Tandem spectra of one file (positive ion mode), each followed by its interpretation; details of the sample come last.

{"Title": "S1", "PrecursorMz": 250.1439, "mz": [81.034,97.029,98.060,113.060,126.055,138.055,140.071,141.055,158.096,162.092,168.066,173.103,176.071,176.107,188.107,188.126,190.086,190.123,197.081,200.071,200.092,203.090,204.101,204.120,204.139,206.118,214.106,215.091,222.113,232.097,232.116,232.136,232.171,233.093,233.135,250.144], "intensity": [0.008,0.009,0.015,0.020,0.017,0.010,0.018,0.023,0.009,0.011,0.018,0.009,0.011,0.023,0.012,0.046,0.009,0.019,0.011,0.010,0.010,0.010,0.031,0.009,0.015,0.025,0.012,0.011,0.014,0.066,0.043,0.035,0.012,0.009,0.009,1.000], "ann": ["C5H5O+","C5H5O2+","C5H8NO+","C6H9O2+","C6H8NO2+","C7H8NO2+","C7H10NO2+","C7H9O3+","C11H12N+ (C3H8O3 lost)","C10H12NO+ (C4H8O2 lost)","C8H10NO3+ (C6H10 lost)","","C10H10NO2+ (C4H10O lost)","C11H14NO+ (C3H6O2 lost)","C12H14NO+ (C2H6O2 lost)","","C11H12NO2+ (C3H8O lost)","C12H16NO+ (C2H4O2 lost)","","","","","C12H14NO2+ (C2H6O lost)","","C13H18NO+ (CH2O2 lost)","C12H16NO2+ (C2H4O lost)","","","C12H16NO3+ (C2H4 lost)","","","","","","","C14H20NO3+ precursor"]}
Result: Tentative composition C14H20NO3+. Confidence 0.81. tR 1.6 min.

{"Title": "S2", "PrecursorMz": 282.1701, "mz": [83.049,93.070,107.086,113.060,124.076,132.081,138.091,149.097,151.075,170.081,176.107,178.086,190.121,194.117,204.102,218.082,218.118,220.097,220.133,222.113,222.149,224.092,236.091,236.129,236.165,237.124,240.123,246.077,246.112,246.133,264.087,264.124,264.160,265.089,265.118,282.170], "intensity": [0.009,0.009,0.009,0.008,0.009,0.008,0.008,0.020,0.016,0.013,0.013,0.027,0.009,0.017,0.009,0.012,0.011,0.015,0.011,0.013,0.017,0.027,0.016,0.068,0.009,0.028,0.011,0.014,0.012,0.021,0.024,0.036,0.034,0.009,0.046,1.000], "ann": ["C5H7O+","C7H9+","C8H11+","C6H9O2+","C7H10NO+","C9H10N+","C8H12NO+","C10H13O+","C9H11O2+","C8H12NO3+","C11H14NO+","C10H12NO2+","","C11H16NO2+ (C4H8O2 lost)","C12H14NO2+ (C3H10O2 lost)","","C13H16NO2+ (C2H8O2 lost)","C12H14NO3+ (C3H10O lost)","C13H18NO2+ (C2H6O2 lost)","C12H16NO3+ (C3H8O lost)","C13H20NO2+ (C2H4O2 lost)","C11H14NO4+ (C4H10 lost)","","C13H18NO3+ (C2H6O lost)","C14H22NO2+ (CH2O2 lost)","","C12H18NO4+ (C3H6 lost)","","","","","","C15H22NO3+ (H2O lost)","","","C15H24NO4+ precursor"]}
Result: Likely formula C15H23NO4 ([M+H]+, ion C15H24NO4+). Confidence 0.81. tR 1.6 min.

{"Title": "S3", "PrecursorMz": 262.1438, "ChargeState": "1+", "mz": [109.065,110.060,111.044,113.060,121.065,126.055,139.075,140.071,142.050,146.097,152.070,153.055,158.082,163.075,167.070,170.081,181.086,189.069,191.070,192.103,198.129,200.092,200.143,202.124,204.102,209.080,212.092,216.102,216.139,219.113,220.117,227.092,230.102,244.097,244.136,262.144], "intensity": [0.010,0.010,0.009,0.007,0.011,0.013,0.008,0.008,0.014,0.008,0.014,0.012,0.008,0.013,0.013,0.011,0.014,0.017,0.015,0.009,0.009,0.007,0.008,0.008,0.007,0.016,0.011,0.013,0.015,0.009,0.008,0.025,0.007,0.008,0.033,1.000], "ann": ["C7H9O+","C6H8NO+","C6H7O2+","C6H9O2+","C8H9O+","C6H8NO2+","C8H11O2+","C7H10NO2+","C6H8NO3+","C10H12N+","C8H10NO2+","C8H9O3+","C7H12NO3+","C10H11O2+ (C5H9NO lost)","C9H11O3+ (C6H9N lost)","C8H12NO3+ (C7H8 lost)","C10H13O3+ (C5H7N lost)","","C11H11O3+ (C4H9N lost)","C11H14NO2+ (C4H6O lost)","C14H16N+ (CH2O2 + H2O lost)","","C14H18N+ (CH2O3 lost)","C13H16NO+ (C2H4O2 lost)","C12H14NO2+ (C3H6O lost)","","","C13H14NO2+ (C2H6O lost)","C14H18NO+ (CH2O2 lost)","","","","","","","C15H20NO3+ precursor"]}
Result: Tentative composition C15H20NO3+. Confidence 0.76. tR 1.7 min.

{"Title": "S4", "PrecursorMz": 280.1545, "ChargeState": "1+", "mz": [84.081,99.044,113.060,120.081,126.055,134.097,136.076,149.024,150.027,162.091,163.087,164.071,175.076,178.087,182.118,192.102,202.087,206.082,208.133,212.091,216.103,216.140,218.118,220.098,220.133,234.113,234.150,235.109,244.097,248.092,262.071,262.104,262.146,262.181,263.103,280.155], "intensity": [0.009,0.008,0.007,0.009,0.007,0.011,0.009,0.009,0.010,0.008,0.028,0.023,0.009,0.009,0.027,0.007,0.009,0.008,0.007,0.007,0.011,0.012,0.008,0.010,0.016,0.013,0.023,0.012,0.009,0.011,0.018,0.046,0.028,0.012,0.016,1.000], "ann": ["C5H10N+","C5H7O2+","C6H9O2+","C8H10N+","C6H8NO2+","C9H12N+","C8H10NO+","C8H5O3+","","C10H12NO+","","C9H10NO2+","C11H11O2+","C10H12NO2+","C10H16NO2+ (C5H6O2 lost)","C11H14NO2+ (C4H8O2 lost)","C12H12NO2+ (C3H10O2 lost)","C11H12NO3+ (C4H10O lost)","C12H18NO2+ (C3H4O2 lost)","C10H14NO4+ (C5H8 lost)","C13H14NO2+ (C2H8O2 lost)","","C13H16NO2+ (C2H6O2 lost)","C12H14NO3+ (C3H8O lost)","C13H18NO2+ (C2H4O2 lost)","C13H16NO3+ (C2H6O lost)","C14H20NO2+ (CH2O2 lost)","","","","","","","","","C15H22NO4+ precursor"]}
Result: Tentative composition C15H22NO4+. Confidence 0.89. tR 1.7 min.

{"Title": "S5", "PrecursorMz": 239.1491, "ChargeState": "1+", "mz": [89.060,133.086,139.039,151.097,177.113,195.124,221.129], "intensity": [1.000,0.433,0.032,0.036,0.039,0.026,0.024], "ann": ["C4H9O2+","C6H13O3+","","","","",""]}
Result: Likely pentaethylene glycol, OCCOCCOCCOCCOCCO (C10H22O6, [M+H]+). Confidence 0.84. tR 1.7 min.
Ranked candidates for C10H22O6 [M+H]+: pentaethylene glycol, OCCOCCOCCOCCOCCO, p=0.84; not listed, p=0.16

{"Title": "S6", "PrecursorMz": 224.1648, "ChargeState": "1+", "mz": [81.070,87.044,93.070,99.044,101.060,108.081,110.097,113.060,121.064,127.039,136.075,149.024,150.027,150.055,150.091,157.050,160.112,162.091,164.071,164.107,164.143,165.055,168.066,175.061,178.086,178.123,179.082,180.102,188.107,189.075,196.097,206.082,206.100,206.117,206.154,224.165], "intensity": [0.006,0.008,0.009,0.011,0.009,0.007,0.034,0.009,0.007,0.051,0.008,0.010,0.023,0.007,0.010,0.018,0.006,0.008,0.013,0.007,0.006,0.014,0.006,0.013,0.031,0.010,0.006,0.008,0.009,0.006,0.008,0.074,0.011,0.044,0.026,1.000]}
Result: Tentative composition C13H22NO2+. The call may need more than this one scan. tR 1.8 min.

{"Title": "S7", "PrecursorMz": 325.1394, "ChargeState": "1+", "mz": [110.060,124.076,138.056,138.091,140.071,152.071,159.081,168.066,190.086,209.117,218.118,220.097,233.093,235.107,237.109,246.113,247.108,248.091,261.123,262.071,262.107,263.103,263.140,265.119,279.098,279.134,280.120,289.081,289.118,290.102,307.093,307.130,307.169,308.076,308.116,325.141], "intensity": [0.032,0.039,0.032,0.029,0.039,0.028,0.034,0.051,0.033,0.071,0.041,0.033,0.033,0.029,0.073,0.030,0.042,0.028,0.053,0.029,0.059,0.029,0.053,0.039,0.052,0.090,0.050,0.033,0.156,0.069,0.113,0.452,0.049,0.032,0.155,1.000], "ann": ["C6H8NO+","C7H10NO+","C7H8NO2+","C8H12NO+","C7H10NO2+","C8H10NO2+","C11H11O+","C8H10NO3+","C11H12NO2+","C12H17O3+","C13H16NO2+","C12H14NO3+","C12H13N2O3+ (C3H8O3 lost)","C12H15N2O3+ (C3H6O3 lost)","C8H17N2O6+ (C7H4 lost)","C14H16NO3+ (CH5NO3 lost)","C13H15N2O3+ (C2H6O3 lost)","C13H14NO4+ (C2H7NO2 lost)","","C13H12NO5+ (C2H9NO lost)","","C13H15N2O4+ (C2H6O2 lost)","C14H19N2O3+ (CH2O3 lost)","C13H17N2O4+ (C2H4O2 lost)","C13H15N2O5+ (C2H6O lost)","C14H19N2O4+ (CH2O2 lost)","","","C15H17N2O4+ (2 H2O lost)","","","C15H19N2O5+ (H2O lost)","","","","C15H21N2O6+ precursor"]}
Result: Likely formula C15H20N2O6 ([M+H]+, ion C15H21N2O6+). Confidence 0.77. tR 1.8 min.

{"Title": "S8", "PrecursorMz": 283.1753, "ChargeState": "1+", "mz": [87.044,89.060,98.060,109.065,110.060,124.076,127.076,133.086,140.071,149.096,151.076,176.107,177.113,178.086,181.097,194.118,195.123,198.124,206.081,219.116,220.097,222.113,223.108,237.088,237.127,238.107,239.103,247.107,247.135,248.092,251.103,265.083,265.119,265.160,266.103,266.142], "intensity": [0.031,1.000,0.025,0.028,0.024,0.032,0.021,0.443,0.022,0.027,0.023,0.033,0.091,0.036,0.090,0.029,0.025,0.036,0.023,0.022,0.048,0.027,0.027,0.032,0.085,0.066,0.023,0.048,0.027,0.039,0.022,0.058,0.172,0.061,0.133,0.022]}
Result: Fragments with one fitting formula: 133.086 C6H13O3+, 89.060 C4H9O2+. Possible markers: 133.086 (polyethylene glycol unit), 89.060 (polyethylene glycol unit). Formula candidates: C12H27O7+ 0.32. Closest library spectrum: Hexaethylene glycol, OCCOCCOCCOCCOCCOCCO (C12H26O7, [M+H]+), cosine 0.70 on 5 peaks; too weak to name it. tR 1.9 min.

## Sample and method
Source given for the study: Ocean Environmental Samples
Acquired on: Q Exactive
Study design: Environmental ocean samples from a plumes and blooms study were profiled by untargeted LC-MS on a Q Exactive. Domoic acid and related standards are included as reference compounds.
This injection: method: Q Exactive LC-MS
Data set: 220420 PlumesBlooms EnvMetabOrbi
